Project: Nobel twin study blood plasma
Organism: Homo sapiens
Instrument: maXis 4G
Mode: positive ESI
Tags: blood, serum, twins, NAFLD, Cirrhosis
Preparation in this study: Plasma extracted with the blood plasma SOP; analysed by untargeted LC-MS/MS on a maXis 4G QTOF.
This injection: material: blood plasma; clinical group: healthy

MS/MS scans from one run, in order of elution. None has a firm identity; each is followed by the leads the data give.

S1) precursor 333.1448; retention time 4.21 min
96.0451 26 C5H6NO+
134.0623 35
136.0755 47 C8H10NO+ (loss of C9H11NO4)
148.0749 57 C9H10NO+ (loss of C8H11NO4)
160.0768 32 C10H10NO+ (loss of C7H11NO4)
161.0719 29 C9H9N2O+ (loss of C8H12O4)
162.0886 27
173.0697 27
174.0913 64 C11H12NO+ (loss of C6H9NO4)
188.1085 26
190.0856 67 C11H12NO2+ (loss of C6H9NO3)
191.0819 135 C10H11N2O2+ (loss of C7H10O3)
198.0789 46 C12H10N2O+•
210.0933 37
211.0858 31 C13H11N2O+ (loss of C4H10O4)
212.0920 36 C10H14NO4+ (loss of C7H7NO)
213.1036 41
214.1069 33 C10H16NO4+ (loss of C7H5NO)
215.1184 66 C13H15N2O+ (loss of C4H6O4)
216.1021 138 C13H14NO2+ (loss of C4H7NO3)
217.1023 38
231.1117 40
233.1274 36
241.0977 123 C14H13N2O2+ (loss of C3H8O3)
243.1166 55
255.1145 73
269.1317 89
283.1089 216 C16H15N2O3+ (loss of CH6O2)
284.1125 33
287.1361 57
297.1249 59
301.1198 248
302.1190 60
315.1353 228 C17H19N2O4+ (loss of H2O)
316.1447 33
333.1453 999 C17H21N2O5+ precursor
Which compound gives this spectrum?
C17H21N2O5+; most likely C17H20N2O5 as [M+H]+. No structure assigned.
Ranked candidates for C17H20N2O5 [M+H]+: COC(=O)C1=C(C)NC(CO)=C(C(=O)OC)C1c1ccccc1N (in silico) (0.04); COc1cc(N=Cc2c(CO)cnc(C)c2O)cc(OC)c1OC (0.03); COC(=O)C1=C(C)NC(C)=C(C(=O)OC)C1c1ccccc1NO (0.03); not listed (0.90)

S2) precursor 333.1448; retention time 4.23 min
85.0644 16 C5H9O+
119.0749 12
136.0754 35 C8H10NO+ (loss of C9H11NO4)
138.0553 20 C7H8NO2+ (loss of C10H13NO3)
148.0770 40
161.0721 35
162.0906 24 C10H12NO+ (loss of C7H9NO4)
167.0748 13
174.0915 67 C11H12NO+ (loss of C6H9NO4)
185.1034 12
186.0900 13
188.0708 22 C11H10NO2+ (loss of C6H11NO3)
188.1083 17
190.0870 45 C11H12NO2+ (loss of C6H9NO3)
191.0830 94
192.0868 25
198.0753 14 C9H12NO4+ (loss of C8H9NO)
212.0908 31
213.1051 28
215.1185 45 C13H15N2O+ (loss of C4H6O4)
216.1037 80
217.1019 20
231.1103 18
233.1336 15
241.0978 23 C14H13N2O2+ (loss of C3H8O3)
242.1066 16
243.1130 54 C14H15N2O2+ (loss of C3H6O3)
269.1290 25 C16H17N2O2+ (loss of CH2O2 + H2O)
270.1198 23
283.1072 30 C16H15N2O3+ (loss of CH6O2)
287.1400 30 C16H19N2O3+ (loss of CH2O2)
297.1217 28
301.1189 33 C16H17N2O4+ (loss of CH4O)
315.1335 208 C17H19N2O4+ (loss of H2O)
316.1393 41
333.1458 999 C17H21N2O5+ precursor
Which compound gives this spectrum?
Tentative composition C17H21N2O5+.

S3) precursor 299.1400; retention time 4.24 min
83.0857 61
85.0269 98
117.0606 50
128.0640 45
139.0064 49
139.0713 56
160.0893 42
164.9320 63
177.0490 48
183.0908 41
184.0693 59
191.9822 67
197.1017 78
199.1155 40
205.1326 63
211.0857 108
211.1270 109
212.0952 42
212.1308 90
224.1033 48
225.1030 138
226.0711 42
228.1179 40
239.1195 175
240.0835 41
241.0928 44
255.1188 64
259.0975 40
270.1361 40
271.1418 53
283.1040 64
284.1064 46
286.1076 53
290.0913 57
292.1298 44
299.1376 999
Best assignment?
Losses from the precursor: C2H4O2 to 239.1195. By mass alone: 83.0857 C6H11+.

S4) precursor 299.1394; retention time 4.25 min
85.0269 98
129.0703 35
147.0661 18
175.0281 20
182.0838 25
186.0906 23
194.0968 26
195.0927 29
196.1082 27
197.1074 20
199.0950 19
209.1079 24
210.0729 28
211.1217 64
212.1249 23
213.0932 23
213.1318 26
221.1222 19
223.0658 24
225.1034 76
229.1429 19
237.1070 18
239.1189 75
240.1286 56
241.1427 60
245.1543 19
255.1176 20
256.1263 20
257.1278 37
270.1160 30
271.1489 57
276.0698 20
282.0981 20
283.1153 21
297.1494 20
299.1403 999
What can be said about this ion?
Tentative composition C17H19N2O3+.

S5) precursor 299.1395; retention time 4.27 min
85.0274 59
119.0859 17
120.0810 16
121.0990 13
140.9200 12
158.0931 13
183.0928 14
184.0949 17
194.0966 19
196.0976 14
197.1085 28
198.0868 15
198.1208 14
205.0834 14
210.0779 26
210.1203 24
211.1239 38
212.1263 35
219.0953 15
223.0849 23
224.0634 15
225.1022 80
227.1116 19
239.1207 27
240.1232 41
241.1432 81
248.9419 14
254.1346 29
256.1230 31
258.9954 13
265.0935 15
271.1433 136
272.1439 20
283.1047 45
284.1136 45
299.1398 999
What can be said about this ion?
Tentative composition C17H19N2O3+.

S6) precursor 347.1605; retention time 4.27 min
101.0072 50
101.0245 145
123.1175 85 C9H15+
124.9218 83
131.0723 69
137.9333 64
148.0785 68
168.9814 60
174.0861 52
187.1164 91
194.0928 50
197.1090 49
211.0968 82 C11H15O4+ (loss of C7H8N2O)
214.1136 55
215.1175 999 C13H15N2O+ (loss of C5H8O4)
216.1208 289
217.1239 97
240.9581 50
243.1277 64
246.1426 58
253.1723 52
254.9744 53
255.1118 151
267.1714 71
269.1263 101 C13H19NO5+•
270.1232 53
284.0522 66
290.0046 60
297.1271 292
301.1075 57 C17H17O5+ (loss of CH6N2)
311.0688 57
315.1337 245 C17H19N2O4+ (loss of CH4O)
316.1371 108
328.1201 50
329.9786 77
347.1603 785 C18H23N2O5+ precursor
Annotation?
C18H23N2O5+; most likely C18H22N2O5 as [M+H]+. No structure assigned. This scan alone may not settle the call.

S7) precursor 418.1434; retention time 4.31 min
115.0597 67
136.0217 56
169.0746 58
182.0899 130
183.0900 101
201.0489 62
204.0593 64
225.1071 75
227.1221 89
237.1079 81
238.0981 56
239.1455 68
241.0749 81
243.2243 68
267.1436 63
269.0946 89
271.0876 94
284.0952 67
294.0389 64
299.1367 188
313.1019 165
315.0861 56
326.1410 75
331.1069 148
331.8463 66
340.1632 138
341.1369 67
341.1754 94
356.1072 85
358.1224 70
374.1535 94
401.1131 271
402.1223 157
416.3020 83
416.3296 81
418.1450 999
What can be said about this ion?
Losses from the precursor: CO2 to 374.1535, C2H4O2 to 358.1224.

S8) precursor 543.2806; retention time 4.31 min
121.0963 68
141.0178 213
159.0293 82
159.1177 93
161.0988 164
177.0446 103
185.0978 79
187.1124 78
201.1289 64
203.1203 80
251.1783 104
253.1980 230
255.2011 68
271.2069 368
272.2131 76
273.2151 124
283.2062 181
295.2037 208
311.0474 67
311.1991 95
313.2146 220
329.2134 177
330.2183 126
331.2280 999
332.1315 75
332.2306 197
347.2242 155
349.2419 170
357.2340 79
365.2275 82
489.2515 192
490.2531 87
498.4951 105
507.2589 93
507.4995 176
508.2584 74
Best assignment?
Composition C27H43O11+; not identified further. This scan alone may not settle the call.
